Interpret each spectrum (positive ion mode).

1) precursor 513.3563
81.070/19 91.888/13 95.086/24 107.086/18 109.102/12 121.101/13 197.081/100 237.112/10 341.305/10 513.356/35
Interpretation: By mass alone: 121.101 C9H13+, 109.102 C8H13+, 107.086 C8H11+, 95.086 C7H11+, 81.070 C6H9+. Tentative formulas, best first: C32H49O5+ (79% of fragment height). Observed at 403 s.

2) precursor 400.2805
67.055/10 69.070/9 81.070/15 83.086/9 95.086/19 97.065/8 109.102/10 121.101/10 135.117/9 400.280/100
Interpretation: Tentative formulas, best first: C20H38N3O5+ (95% of fragment height). If right, neutral C20H37N3O5, [M+H]+. If C20H38N3O5+: peaks explained: 135.117 C10H15+, 121.101 C9H13+, 109.102 C8H13+, 97.065 C6H9O+, 95.086 C7H11+, 83.086 C6H11+, 81.070 C6H9+, 69.070 C5H9+, 67.055 C5H7+. Observed at 403 s.

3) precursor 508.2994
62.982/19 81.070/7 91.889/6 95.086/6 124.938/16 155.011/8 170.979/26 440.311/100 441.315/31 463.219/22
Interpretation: By mass alone: 95.086 C7H11+, 81.070 C6H9+. Observed at 421 s.

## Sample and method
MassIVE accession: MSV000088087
